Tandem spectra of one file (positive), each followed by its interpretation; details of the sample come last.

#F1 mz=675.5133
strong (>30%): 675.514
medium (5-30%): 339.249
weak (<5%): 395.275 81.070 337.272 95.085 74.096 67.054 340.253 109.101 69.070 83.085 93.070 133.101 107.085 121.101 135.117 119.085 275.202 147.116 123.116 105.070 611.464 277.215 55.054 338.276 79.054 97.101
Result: Ion formula probably C39H72NaO7+. Elutes at 9.8 min.
Annotated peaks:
675.514 = precursor
395.275 = C21H40NaO5+
339.249 = C18H36NaO4+
337.272 = C21H37O3+
277.215 = C18H29O2+
147.116 = C11H15+
135.117 = C10H15+
133.101 = C10H13+
119.085 = C9H11+
109.101 = C8H13+
107.085 = C8H11+
105.070 = C8H9+
97.101 = C7H13+
95.085 = C7H11+
93.070 = C7H9+
83.085 = C6H11+
81.070 = C6H9+
79.054 = C6H7+
69.070 = C5H9+
67.054 = C5H7+
55.054 = C4H7+

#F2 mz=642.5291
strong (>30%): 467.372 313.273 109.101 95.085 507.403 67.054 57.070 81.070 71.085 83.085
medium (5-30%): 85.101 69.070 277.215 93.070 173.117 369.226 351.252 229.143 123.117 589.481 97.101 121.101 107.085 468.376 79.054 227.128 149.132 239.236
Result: Ion formula probably C37H72NO7+. Elutes at 9.8 min.
Annotated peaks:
589.481 = C37H65O5+
467.372 = C28H51O5+
351.252 = C21H35O4+
313.273 = C19H37O3+
277.215 = C18H29O2+
239.236 = C16H31O+
229.143 = C12H21O4+
227.128 = C12H19O4+
173.117 = C9H17O3+
149.132 = C11H17+
109.101 = C8H13+
107.085 = C8H11+
97.101 = C7H13+
95.085 = C7H11+
93.070 = C7H9+
85.101 = C6H13+
83.085 = C6H11+
81.070 = C6H9+
79.054 = C6H7+
71.085 = C5H11+
69.070 = C5H9+
67.054 = C5H7+
57.070 = C4H9+

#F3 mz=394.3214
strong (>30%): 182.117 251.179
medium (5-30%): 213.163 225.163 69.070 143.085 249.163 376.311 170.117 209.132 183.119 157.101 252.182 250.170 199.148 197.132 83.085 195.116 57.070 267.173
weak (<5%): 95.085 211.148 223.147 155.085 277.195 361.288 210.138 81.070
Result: Mass differences fit H2O to 376.311. Low-mass fragments fit 170.117 C9H16NO2+, 157.101 C12H13+, 143.085 C11H11+, 83.085 C6H11+, 69.070 C5H9+, 57.070 C4H9+. Elutes at 9.8 min.

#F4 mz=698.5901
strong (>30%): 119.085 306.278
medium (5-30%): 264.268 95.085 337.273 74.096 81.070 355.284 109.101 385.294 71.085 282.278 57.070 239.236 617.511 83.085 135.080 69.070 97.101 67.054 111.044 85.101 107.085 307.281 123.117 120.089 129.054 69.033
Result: Candidate ion formulas, none certain: C41H80NO7+ (score 0.89, explains 100%). Top candidate: [M+H]+ of C41H79NO7. If C41H80NO7+: fragments: 617.511 C39H69O5+, 385.294 C22H41O5+, 355.284 C21H39O4+, 337.273 C21H37O3+, 306.278 C20H36NO+, 282.278 C18H36NO+, 264.268 C18H34N+, 239.236 C16H31O+, 135.080 C9H11O+, 129.054 C6H9O3+, 119.085 C9H11+, 111.044 C6H7O2+, 109.101 C8H13+, 107.085 C8H11+, 97.101 C7H13+, 95.085 C7H11+, 85.101 C6H13+, 83.085 C6H11+, 81.070 C6H9+, 74.096 C4H12N+, 71.085 C5H11+, 69.070 C5H9+, 69.033 C4H5O+, 67.054 C5H7+, 57.070 C4H9+. Elutes at 9.8 min.

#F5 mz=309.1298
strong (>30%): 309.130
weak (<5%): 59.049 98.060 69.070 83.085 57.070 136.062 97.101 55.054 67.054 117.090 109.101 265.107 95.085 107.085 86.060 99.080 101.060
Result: Ion formula probably C14H22NaO6+. Elutes at 9.8 min.
Annotated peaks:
309.130 = precursor
117.090 = C6H13O2+
109.101 = C8H13+
107.085 = C8H11+
101.060 = C5H9O2+
99.080 = C6H11O+
97.101 = C7H13+
95.085 = C7H11+
83.085 = C6H11+
69.070 = C5H9+
67.054 = C5H7+
59.049 = C3H7O+
57.070 = C4H9+
55.054 = C4H7+

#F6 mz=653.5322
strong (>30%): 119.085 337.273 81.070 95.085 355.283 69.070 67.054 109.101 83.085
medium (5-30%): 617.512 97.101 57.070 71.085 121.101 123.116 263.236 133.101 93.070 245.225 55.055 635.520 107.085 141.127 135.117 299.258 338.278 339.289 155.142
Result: Ion formula probably C39H73O7+. Elutes at 9.8 min.
Annotated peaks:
617.512 = C39H69O5+
355.283 = C21H39O4+
339.289 = C21H39O3+
337.273 = C21H37O3+
299.258 = C18H35O3+
263.236 = C18H31O+
245.225 = C18H29+
155.142 = C10H19O+
141.127 = C9H17O+
135.117 = C10H15+
133.101 = C10H13+
119.085 = C9H11+
109.101 = C8H13+
107.085 = C8H11+
97.101 = C7H13+
95.085 = C7H11+
93.070 = C7H9+
83.085 = C6H11+
81.070 = C6H9+
71.085 = C5H11+
69.070 = C5H9+
67.054 = C5H7+
57.070 = C4H9+
55.055 = C4H7+

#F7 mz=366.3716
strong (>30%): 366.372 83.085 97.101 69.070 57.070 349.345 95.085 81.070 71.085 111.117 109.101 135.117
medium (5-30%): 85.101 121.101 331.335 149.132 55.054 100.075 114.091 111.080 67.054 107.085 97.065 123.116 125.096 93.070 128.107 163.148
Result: Likely formula C24H47NO ([M+H]+, ion C24H48NO+). Likely class: Fatty Acyls. Elutes at 9.8 min.
Annotated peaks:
366.372 = precursor
349.345 = C24H45O+
331.335 = C24H43+
163.148 = C12H19+
149.132 = C11H17+
135.117 = C10H15+
128.107 = C7H14NO+
125.096 = C8H13O+
114.091 = C6H12NO+
111.117 = C8H15+
111.080 = C7H11O+
109.101 = C8H13+
107.085 = C8H11+
100.075 = C5H10NO+
97.101 = C7H13+
97.065 = C6H9O+
95.085 = C7H11+
93.070 = C7H9+
85.101 = C6H13+
83.085 = C6H11+
81.070 = C6H9+
71.085 = C5H11+
69.070 = C5H9+
67.054 = C5H7+
57.070 = C4H9+
55.054 = C4H7+

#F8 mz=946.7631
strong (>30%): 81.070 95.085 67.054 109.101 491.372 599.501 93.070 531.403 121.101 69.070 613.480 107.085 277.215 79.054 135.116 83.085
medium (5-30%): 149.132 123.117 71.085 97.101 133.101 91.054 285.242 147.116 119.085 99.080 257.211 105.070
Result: Ion formula probably C57H104NO9+. Elutes at 9.8 min.
Annotated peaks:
613.480 = C39H65O5+
599.501 = C39H67O4+
531.403 = C33H55O5+
491.372 = C30H51O5+
285.242 = C17H33O3+
277.215 = C18H29O2+
257.211 = C15H29O3+
149.132 = C11H17+
147.116 = C11H15+
135.116 = C10H15+
133.101 = C10H13+
119.085 = C9H11+
109.101 = C8H13+
107.085 = C8H11+
105.070 = C8H9+
99.080 = C6H11O+
97.101 = C7H13+
95.085 = C7H11+
93.070 = C7H9+
91.054 = C7H7+
83.085 = C6H11+
81.070 = C6H9+
79.054 = C6H7+
71.085 = C5H11+
69.070 = C5H9+
67.054 = C5H7+

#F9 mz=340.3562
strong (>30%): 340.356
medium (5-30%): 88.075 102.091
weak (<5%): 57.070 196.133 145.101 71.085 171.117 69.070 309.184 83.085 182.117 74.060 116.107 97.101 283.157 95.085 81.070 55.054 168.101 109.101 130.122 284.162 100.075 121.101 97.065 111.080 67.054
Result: [M+H]+ of C22H45NO; a weak lead is Docosanamide, CCCCCCCCCCCCCCCCCCCCCC(N)=O or something close to it. Likely class: Fatty Acyls. Elutes at 9.8 min.
Structure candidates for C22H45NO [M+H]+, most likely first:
Docosanamide, CCCCCCCCCCCCCCCCCCCCCC(N)=O, p=0.39
none of these, p=0.61
Annotated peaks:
340.356 = precursor
130.122 = C7H16NO+
116.107 = C6H14NO+
111.080 = C7H11O+
109.101 = C8H13+
102.091 = C5H12NO+
100.075 = C5H10NO+
97.101 = C7H13+
97.065 = C6H9O+
95.085 = C7H11+
88.075 = C4H10NO+
83.085 = C6H11+
81.070 = C6H9+
74.060 = C3H8NO+
71.085 = C5H11+
69.070 = C5H9+
67.054 = C5H7+
57.070 = C4H9+
55.054 = C4H7+

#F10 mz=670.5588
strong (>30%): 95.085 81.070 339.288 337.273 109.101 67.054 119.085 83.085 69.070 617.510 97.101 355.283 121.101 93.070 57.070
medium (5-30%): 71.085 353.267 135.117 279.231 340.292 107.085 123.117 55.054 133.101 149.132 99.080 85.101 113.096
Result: Ion formula probably C39H76NO7+. Elutes at 9.8 min.
Annotated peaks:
617.510 = C39H69O5+
355.283 = C21H39O4+
353.267 = C21H37O4+
339.288 = C21H39O3+
337.273 = C21H37O3+
279.231 = C18H31O2+
149.132 = C11H17+
135.117 = C10H15+
133.101 = C10H13+
119.085 = C9H11+
113.096 = C7H13O+
109.101 = C8H13+
107.085 = C8H11+
99.080 = C6H11O+
97.101 = C7H13+
95.085 = C7H11+
93.070 = C7H9+
85.101 = C6H13+
83.085 = C6H11+
81.070 = C6H9+
71.085 = C5H11+
69.070 = C5H9+
67.054 = C5H7+
57.070 = C4H9+
55.054 = C4H7+

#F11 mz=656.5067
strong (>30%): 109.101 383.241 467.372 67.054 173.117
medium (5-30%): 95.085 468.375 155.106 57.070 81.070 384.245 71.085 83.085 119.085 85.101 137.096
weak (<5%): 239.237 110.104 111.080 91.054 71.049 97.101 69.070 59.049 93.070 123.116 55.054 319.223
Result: Ion formula probably C37H70NO8+. Elutes at 9.9 min.
Annotated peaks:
467.372 = C28H51O5+
383.241 = C21H35O6+
173.117 = C9H17O3+
155.106 = C9H15O2+
137.096 = C9H13O+
119.085 = C9H11+
109.101 = C8H13+
95.085 = C7H11+
85.101 = C6H13+
83.085 = C6H11+
81.070 = C6H9+
71.085 = C5H11+
67.054 = C5H7+
57.070 = C4H9+

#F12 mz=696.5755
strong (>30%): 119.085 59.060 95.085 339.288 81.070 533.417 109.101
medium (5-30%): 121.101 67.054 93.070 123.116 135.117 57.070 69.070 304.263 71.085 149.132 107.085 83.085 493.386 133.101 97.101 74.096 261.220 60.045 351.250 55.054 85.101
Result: Low-mass fragments fit 149.132 C11H17+, 135.117 C10H15+, 133.101 C10H13+, 119.085 C9H11+, 109.101 C8H13+, 107.085 C8H11+, 97.101 C7H13+, 95.085 C7H11+, 93.070 C7H9+, 85.101 C6H13+, 83.085 C6H11+, 81.070 C6H9+, 74.096 C4H12N+, 71.085 C5H11+, 69.070 C5H9+, 67.054 C5H7+, 60.045 C2H6NO+, 59.060 C2H7N2+, 57.070 C4H9+, 55.054 C4H7+. Elutes at 9.9 min.

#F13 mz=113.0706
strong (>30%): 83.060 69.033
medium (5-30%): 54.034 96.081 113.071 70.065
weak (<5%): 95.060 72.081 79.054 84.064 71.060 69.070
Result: Likely formula C5H8N2O ([M+H]+, ion C5H9N2O+). Elutes at 9.9 min.
Structure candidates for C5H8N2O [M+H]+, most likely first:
2H-pyrimidin-1-ylmethanol, OCN1C=CC=NC1, p=0.11
none of these, p=0.89
Annotated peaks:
113.071 = precursor
95.060 = C5H7N2+
83.060 = C4H7N2+
70.065 = C4H8N+
69.033 = C4H5O+
54.034 = C3H4N+

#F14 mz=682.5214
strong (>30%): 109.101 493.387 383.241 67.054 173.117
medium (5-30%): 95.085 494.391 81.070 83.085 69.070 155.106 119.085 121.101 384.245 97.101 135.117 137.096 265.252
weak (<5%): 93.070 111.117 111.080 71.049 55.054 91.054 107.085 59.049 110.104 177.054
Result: Ion formula probably C39H72NO8+. Elutes at 9.9 min.
Annotated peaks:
493.387 = C30H53O5+
383.241 = C21H35O6+
265.252 = C18H33O+
173.117 = C9H17O3+
155.106 = C9H15O2+
137.096 = C9H13O+
135.117 = C10H15+
119.085 = C9H11+
109.101 = C8H13+
97.101 = C7H13+
95.085 = C7H11+
93.070 = C7H9+
83.085 = C6H11+
81.070 = C6H9+
69.070 = C5H9+
67.054 = C5H7+

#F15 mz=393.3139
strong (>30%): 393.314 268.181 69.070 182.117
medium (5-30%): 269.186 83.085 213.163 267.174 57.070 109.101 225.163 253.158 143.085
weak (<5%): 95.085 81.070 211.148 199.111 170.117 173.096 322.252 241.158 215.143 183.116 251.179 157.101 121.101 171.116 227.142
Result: [M+H]+ of C28H40O; best candidate, uncertain: Ergosta-4,6,8(14),22-tetraen-3-one, CC(C)C(C)C=CC(C)C1CCC2=C3C=CC4=CC(=O)CCC4(C)C3CCC21C. Elutes at 9.9 min.
Structure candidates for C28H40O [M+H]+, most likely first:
Ergosta-4,6,8(14),22-tetraen-3-one, CC(C)C(C)C=CC(C)C1CCC2=C3C=CC4=CC(=O)CCC4(C)C3CCC21C, p=0.66
none of these, p=0.34
Annotated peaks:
393.314 = precursor
268.181 = C19H24O+•
267.174 = C19H23O+
253.158 = C18H21O+
241.158 = C17H21O+
225.163 = C17H21+
213.163 = C16H21+
211.148 = C16H19+
199.111 = C14H15O+
173.096 = C12H13O+
143.085 = C11H11+
109.101 = C8H13+
95.085 = C7H11+
83.085 = C6H11+
81.070 = C6H9+
69.070 = C5H9+
57.070 = C4H9+

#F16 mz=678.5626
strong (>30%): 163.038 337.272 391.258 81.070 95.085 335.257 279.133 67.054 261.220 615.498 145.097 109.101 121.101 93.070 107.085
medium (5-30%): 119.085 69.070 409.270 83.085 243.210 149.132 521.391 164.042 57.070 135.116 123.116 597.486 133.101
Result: Ion formula probably C41H76NO6+. Elutes at 9.9 min.
Annotated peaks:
615.498 = C39H67O5+
597.486 = C39H65O4+
337.272 = C21H37O3+
335.257 = C21H35O3+
261.220 = C18H29O+
243.210 = C18H27+
163.038 = C9H7O3+
149.132 = C11H17+
135.116 = C10H15+
133.101 = C10H13+
119.085 = C9H11+
109.101 = C8H13+
107.085 = C8H11+
95.085 = C7H11+
93.070 = C7H9+
83.085 = C6H11+
81.070 = C6H9+
69.070 = C5H9+
67.054 = C5H7+
57.070 = C4H9+

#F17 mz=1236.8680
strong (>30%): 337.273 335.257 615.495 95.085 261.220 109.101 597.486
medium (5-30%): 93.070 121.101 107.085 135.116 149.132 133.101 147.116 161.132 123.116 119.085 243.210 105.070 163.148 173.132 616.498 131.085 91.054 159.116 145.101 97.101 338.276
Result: Low-mass fragments fit 173.132 C13H17+, 163.148 C12H19+, 161.132 C12H17+, 159.116 C12H15+, 149.132 C11H17+, 147.116 C11H15+, 145.101 C11H13+, 135.116 C10H15+, 133.101 C10H13+, 131.085 C10H11+, 119.085 C9H11+, 109.101 C8H13+, 107.085 C8H11+, 105.070 C8H9+, 97.101 C7H13+, 95.085 C7H11+, 93.070 C7H9+, 91.054 C7H7+. Elutes at 9.9 min.

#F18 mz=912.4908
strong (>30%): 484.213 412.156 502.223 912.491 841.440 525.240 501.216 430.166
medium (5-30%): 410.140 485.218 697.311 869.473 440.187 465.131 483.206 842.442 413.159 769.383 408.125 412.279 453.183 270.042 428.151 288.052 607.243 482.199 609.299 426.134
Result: Ion formula probably C46H74NO17+. Another ion of the same compound would help confirm this. Elutes at 9.9 min.
Annotated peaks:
912.491 = precursor
869.473 = C44H71NO16+•
697.311 = C30H51NO17+•
607.243 = C26H41NO15+•
525.240 = C22H39NO13+•
501.216 = C20H37O14+
483.206 = C20H35O13+
465.131 = C29H21O6+
453.183 = C33H25O2+
426.134 = C26H20NO5+
412.279 = C23H40O6+•
410.140 = C16H26O12+•
408.125 = C16H24O12+•

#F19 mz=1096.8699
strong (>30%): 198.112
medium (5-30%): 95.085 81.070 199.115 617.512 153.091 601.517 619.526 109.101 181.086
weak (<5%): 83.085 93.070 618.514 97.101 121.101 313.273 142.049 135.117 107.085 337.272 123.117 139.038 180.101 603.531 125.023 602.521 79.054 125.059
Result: Low-mass fragments fit 109.101 C8H13+, 95.085 C7H11+, 81.070 C6H9+. Elutes at 10.0 min.

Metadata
Organism: Alternaria
MS platform: Q Exactive
Time: 3 weeks
Extract: ethyl acetate
Material: fungal culture extract
Method: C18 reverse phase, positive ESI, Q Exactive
Data set: Chemical and Genetic Fungal Diversity
Repository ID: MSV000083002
